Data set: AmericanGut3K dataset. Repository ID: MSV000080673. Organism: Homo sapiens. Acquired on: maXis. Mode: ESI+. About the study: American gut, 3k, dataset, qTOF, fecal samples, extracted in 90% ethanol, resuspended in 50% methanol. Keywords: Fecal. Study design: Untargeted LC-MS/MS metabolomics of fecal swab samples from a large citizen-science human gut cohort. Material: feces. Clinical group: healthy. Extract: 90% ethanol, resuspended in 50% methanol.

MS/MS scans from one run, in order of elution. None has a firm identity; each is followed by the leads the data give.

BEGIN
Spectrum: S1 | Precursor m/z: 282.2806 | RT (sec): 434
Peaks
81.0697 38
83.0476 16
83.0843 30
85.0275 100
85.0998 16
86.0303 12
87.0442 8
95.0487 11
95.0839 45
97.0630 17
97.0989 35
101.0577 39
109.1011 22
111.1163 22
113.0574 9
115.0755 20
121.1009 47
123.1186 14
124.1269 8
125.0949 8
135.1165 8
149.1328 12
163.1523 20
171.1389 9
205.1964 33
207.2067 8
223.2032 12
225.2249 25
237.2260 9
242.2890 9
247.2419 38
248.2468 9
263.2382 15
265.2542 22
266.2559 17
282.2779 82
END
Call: Best ion formula, uncertain: C18H36NO+. This scan alone may not settle the call.

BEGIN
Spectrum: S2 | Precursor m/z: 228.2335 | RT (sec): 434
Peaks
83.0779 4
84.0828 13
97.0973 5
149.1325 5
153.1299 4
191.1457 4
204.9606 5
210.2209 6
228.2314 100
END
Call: Best ion formula, uncertain: C14H30NO+. This scan alone may not settle the call.

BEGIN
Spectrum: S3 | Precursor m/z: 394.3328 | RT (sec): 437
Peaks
83.0493 7 C5H7O+
86.0951 62
87.0980 4
95.0844 6 C7H11+
96.0935 3
115.0735 5
123.1191 18
131.0809 3
132.1023 100 C6H14NO2+
133.1030 4
137.1356 3
147.0468 4
149.0978 3
154.1205 3
157.0548 4
179.1790 4
183.1064 3
189.1627 4
195.1327 3
245.2321 7
263.2267 6
267.2263 3
319.2131 3
338.2662 4
348.3342 11
349.2978 4
349.3328 5
350.3271 3
353.2879 7
362.7927 4
377.2307 3
377.3235 4
379.3101 5
392.2815 3
392.3326 3
394.3328 21 C24H44NO3+ precursor
END
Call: Ion C24H44NO3+, likely [M+H]+ of C24H43NO3; structure open. Class: Carboxylic acids and derivatives. This scan alone may not settle the call.

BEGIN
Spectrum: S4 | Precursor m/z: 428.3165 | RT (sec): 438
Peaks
85.0997 6
119.0002 7
120.0802 88 C8H10N+
127.0383 6 C6H7O3+
137.0042 6
143.0113 6
147.0824 9
149.0484 6
150.0619 6
153.0018 17
159.0314 10 C9H5NO2+•
163.0719 6
163.1438 6
166.0867 100 C9H12NO2+
169.1552 7
171.0206 13
172.0213 18
185.1063 8
189.1161 7
195.0499 10
207.1253 7
229.0429 7
233.2258 6 C17H29+ (loss of C10H13NO3)
242.2732 8
245.2256 9 C18H29+ (loss of C9H13NO3)
246.1503 9
303.2693 8 C21H35O+ (loss of C6H7NO2)
327.2833 6
367.2856 6
393.2844 7
407.3063 19
408.3062 15
409.2923 6
411.2630 10
426.3329 8
428.3181 39 C27H42NO3+ precursor
END
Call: Probably FA 18:2 amide of phenylalanine, C27H41NO3, as [M+H]+.

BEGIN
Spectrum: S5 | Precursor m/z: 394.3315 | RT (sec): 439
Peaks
85.0636 3
86.0965 51 C5H12N+
95.0856 4 C7H11+
109.1005 14 C8H13+
123.1197 3
132.1020 100 C6H14NO2+
133.0983 7
137.1318 8 C10H17+
149.1360 4
151.0803 6
167.0666 4
169.1523 4
175.1419 3
187.1370 5
188.0759 3
195.1238 5
199.1598 6
227.2021 3
248.2494 4
263.2380 9 C18H31O+ (loss of C6H13NO2)
264.2379 6
294.2693 4
301.0751 4
333.2843 5
345.2526 4
348.3227 11
349.3246 5
353.2410 4
353.2845 4
355.2892 4
375.3036 3
376.3266 9
379.3167 13
392.2945 3
392.4030 4
394.3283 26 C24H44NO3+ precursor
END
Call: Tentatively the lipid FA 18:2 amide of leucine (C24H43NO3, [M+H]+). This scan alone may not settle the call.

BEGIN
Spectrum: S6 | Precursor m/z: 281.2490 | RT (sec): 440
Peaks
79.0528 3
81.0674 11
83.0473 3
83.0834 3
85.0274 34 C4H5O2+ (loss of C14H28)
85.1018 3 C6H13+ (loss of C12H20O2)
95.0893 4
97.1017 4 C7H13+ (loss of C11H20O2)
99.0444 3 C5H7O2+ (loss of C13H26)
101.0604 4 C5H9O2+ (loss of C13H24)
109.1069 2
111.1167 4 C8H15+ (loss of C10H18O2)
121.1022 5
123.1166 6 C9H15+ (loss of C9H18O2)
135.1161 5 C10H15+ (loss of C8H18O2)
147.1162 3 C11H15+ (loss of C7H18O2)
149.1318 3 C11H17+ (loss of C7H16O2)
151.1445 3
167.1442 3
183.1369 3 C11H19O2+ (loss of C7H14)
183.1759 2
205.2000 6
206.2001 3
207.1750 2 C14H23O+ (loss of C4H10O)
213.2238 2
215.8536 2
223.2088 4
225.2262 3
239.2367 3 C16H31O+ (loss of C2H2O)
241.2511 2
245.2357 4
247.2429 4
263.2342 3
265.2507 3
279.2313 2
281.2486 100 C18H33O2+ precursor
END
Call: Ion C18H33O2+, likely [M+H]+ of C18H32O2; structure open.
Possible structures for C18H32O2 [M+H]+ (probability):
  CCCCCCCCCCCCC1CC(=O)C=C(C)O1 (in silico) 0.14
  5,5-dihexylcyclohexane-1,3-dione, CCCCCCC1(CCCCCC)CC(=O)CC(=O)C1 0.04
  other 0.82

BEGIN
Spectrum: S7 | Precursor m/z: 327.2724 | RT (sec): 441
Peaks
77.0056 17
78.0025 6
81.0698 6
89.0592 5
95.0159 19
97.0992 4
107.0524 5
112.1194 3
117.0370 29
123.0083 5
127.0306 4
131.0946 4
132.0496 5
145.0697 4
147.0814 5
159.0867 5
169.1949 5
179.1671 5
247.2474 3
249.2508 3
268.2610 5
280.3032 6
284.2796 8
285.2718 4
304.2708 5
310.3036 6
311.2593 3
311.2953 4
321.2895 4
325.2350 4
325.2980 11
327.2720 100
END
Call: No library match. No formula scored well. By mass alone: 169.1949 C12H25+, 89.0592 C4H9O2+, 81.0698 C6H9+. Often a marker: 89.0592 (polyethylene glycol unit); isomers are possible.

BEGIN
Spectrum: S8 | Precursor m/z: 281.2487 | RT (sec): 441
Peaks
81.0689 3 C6H9+
83.0838 5
85.0282 28 C4H5O2+ (loss of C14H28)
85.0660 2
85.1003 2 C6H13+ (loss of C12H20O2)
86.0293 2
93.0709 2
95.0837 3
97.0624 2
97.1004 5 C7H13+ (loss of C11H20O2)
101.0582 3
107.0868 3
109.0656 2
109.1013 5 C8H13+ (loss of C10H20O2)
111.1156 2 C8H15+ (loss of C10H18O2)
113.0585 3 C6H9O2+ (loss of C12H24)
121.1018 3 C9H13+ (loss of C9H20O2)
123.1168 3 C9H15+ (loss of C9H18O2)
126.1355 2
135.1172 3 C10H15+ (loss of C8H18O2)
149.1329 3 C11H17+ (loss of C7H16O2)
161.1317 2
163.1449 2
205.1964 9
206.1989 1
223.2065 4 C15H27O+ (loss of C3H6O)
225.1841 3 C14H25O2+ (loss of C4H8)
225.2194 3 C15H29O+ (loss of C3H4O)
239.2359 2 C16H31O+ (loss of C2H2O)
240.2395 2
242.2855 1
247.2360 5
263.2324 2
264.2456 2
265.2526 2
281.2476 100 C18H33O2+ precursor
END
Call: Ion C18H33O2+, likely [M+H]+ of C18H32O2; structure open.
Possible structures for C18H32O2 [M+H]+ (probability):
  CCCCCCCCCCCCC1CC(=O)C=C(C)O1 (in silico) 0.14
  5,5-dihexylcyclohexane-1,3-dione, CCCCCCC1(CCCCCC)CC(=O)CC(=O)C1 0.04
  other 0.82

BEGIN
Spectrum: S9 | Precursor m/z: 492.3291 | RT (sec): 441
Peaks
80.0520 3
85.0987 4
89.0586 8
117.0913 4
121.0098 3
122.0630 2
123.1195 2
132.0731 2
133.0841 8
165.9923 3
171.1391 4
177.1134 8
210.1150 4
223.1188 3
239.1125 3
239.2396 6
278.1776 3
281.2530 3
283.2636 100 C18H35O2+
284.2651 14
285.2721 4
309.1950 3
326.2481 2
327.2984 4
377.2100 4
432.3349 2
471.3526 3
475.4010 7
479.3925 4
490.3816 8
END
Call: Best ion formula, uncertain: C28H46NO6+. This scan alone may not settle the call.

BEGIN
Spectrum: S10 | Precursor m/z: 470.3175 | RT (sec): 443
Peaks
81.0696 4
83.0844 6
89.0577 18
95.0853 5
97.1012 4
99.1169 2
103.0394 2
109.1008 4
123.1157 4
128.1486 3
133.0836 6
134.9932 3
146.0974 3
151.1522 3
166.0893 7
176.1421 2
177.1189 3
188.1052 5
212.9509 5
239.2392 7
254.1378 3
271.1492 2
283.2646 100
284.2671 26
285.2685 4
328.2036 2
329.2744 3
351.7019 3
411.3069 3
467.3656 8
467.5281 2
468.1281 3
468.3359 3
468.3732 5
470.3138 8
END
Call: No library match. No formula scored well. By mass alone: 95.0853 C7H11+, 83.0844 C6H11+.

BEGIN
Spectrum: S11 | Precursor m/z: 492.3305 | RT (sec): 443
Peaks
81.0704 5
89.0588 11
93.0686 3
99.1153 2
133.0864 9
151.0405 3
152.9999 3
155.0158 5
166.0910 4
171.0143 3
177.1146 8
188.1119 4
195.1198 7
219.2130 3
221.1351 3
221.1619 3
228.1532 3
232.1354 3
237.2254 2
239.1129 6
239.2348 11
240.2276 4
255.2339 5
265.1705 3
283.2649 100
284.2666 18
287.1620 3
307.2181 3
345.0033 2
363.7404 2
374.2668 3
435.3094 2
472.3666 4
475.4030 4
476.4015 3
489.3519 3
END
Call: Best ion formula, uncertain: C28H46NO6+. This scan alone may not settle the call.

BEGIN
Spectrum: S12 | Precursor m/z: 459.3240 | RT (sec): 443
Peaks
87.0429 8 C4H7O2+
89.0584 30
93.0684 4
97.0986 2
109.1010 2
111.1177 3
117.0893 3
123.1155 2
133.0852 16
135.1196 4
145.0160 2
146.0476 2
146.0955 2
155.1017 6
164.1028 2
171.1421 2
177.1152 12 C11H15NO+•
190.1209 3
193.1913 3
221.0990 2
228.0272 2
239.2344 6
265.1599 4
269.2104 3
282.9662 2
283.1959 2
283.2636 100 C18H35O2+ (loss of C9H8N2O2)
284.2648 19
309.1897 3
327.2018 3
389.3057 2
407.2968 3
414.2786 3
439.3201 3
455.3468 3
457.3564 4
END
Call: Best ion formula, uncertain: C27H43N2O4+. This scan alone may not settle the call.

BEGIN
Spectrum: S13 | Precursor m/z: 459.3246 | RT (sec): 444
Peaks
83.0673 2
83.0833 5
89.0596 29
109.0964 3
111.0787 2
113.0955 2
133.0869 20
134.0933 5
135.1181 2
137.0040 2
155.1006 8
165.0603 2
171.0154 2
171.1357 3
177.1121 18
199.1718 2
223.1490 2
239.2410 3
244.9544 3
247.1582 2
267.1807 2
283.2643 100 C18H35O2+ (loss of C9H8N2O2)
284.2678 19
285.2719 3
289.1172 2
445.3803 2
456.2774 2
457.3652 2
END
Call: Best ion formula, uncertain: C27H43N2O4+. This scan alone may not settle the call.

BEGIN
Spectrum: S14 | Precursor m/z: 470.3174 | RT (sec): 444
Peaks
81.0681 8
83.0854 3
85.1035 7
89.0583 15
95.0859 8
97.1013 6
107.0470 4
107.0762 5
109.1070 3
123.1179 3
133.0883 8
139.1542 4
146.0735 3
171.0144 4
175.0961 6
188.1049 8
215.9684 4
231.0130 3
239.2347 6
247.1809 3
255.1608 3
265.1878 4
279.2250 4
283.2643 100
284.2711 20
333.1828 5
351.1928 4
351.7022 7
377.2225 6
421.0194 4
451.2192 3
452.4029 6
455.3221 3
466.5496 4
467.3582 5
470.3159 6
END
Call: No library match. No formula scored well. By mass alone: 97.1013 C7H13+, 95.0859 C7H11+.

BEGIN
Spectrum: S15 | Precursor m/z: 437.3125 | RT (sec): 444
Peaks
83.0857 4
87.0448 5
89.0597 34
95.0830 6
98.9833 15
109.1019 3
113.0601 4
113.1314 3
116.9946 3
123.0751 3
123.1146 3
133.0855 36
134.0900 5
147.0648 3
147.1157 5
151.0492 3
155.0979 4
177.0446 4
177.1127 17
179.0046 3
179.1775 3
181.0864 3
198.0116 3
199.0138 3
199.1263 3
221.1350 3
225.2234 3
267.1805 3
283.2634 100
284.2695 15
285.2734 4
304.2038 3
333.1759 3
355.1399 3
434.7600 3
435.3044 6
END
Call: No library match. No formula scored well. By mass alone: 89.0597 C4H9O2+, 87.0448 C4H7O2+. Often a marker: 89.0597 (polyethylene glycol unit); isomers are possible.

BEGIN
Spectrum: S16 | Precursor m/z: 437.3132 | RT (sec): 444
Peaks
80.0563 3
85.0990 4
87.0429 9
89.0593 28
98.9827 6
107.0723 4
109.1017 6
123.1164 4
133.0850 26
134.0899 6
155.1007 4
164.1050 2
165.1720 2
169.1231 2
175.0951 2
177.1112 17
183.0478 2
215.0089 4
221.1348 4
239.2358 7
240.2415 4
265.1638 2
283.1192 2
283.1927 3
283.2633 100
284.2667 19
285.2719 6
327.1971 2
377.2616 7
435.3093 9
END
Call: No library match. Tentative formulas, best first: C22H45O8+ (54% of fragment height). By mass alone: 109.1017 C8H13+, 89.0593 C4H9O2+, 87.0429 C4H7O2+. Often a marker: 89.0593 (polyethylene glycol unit); isomers are possible.
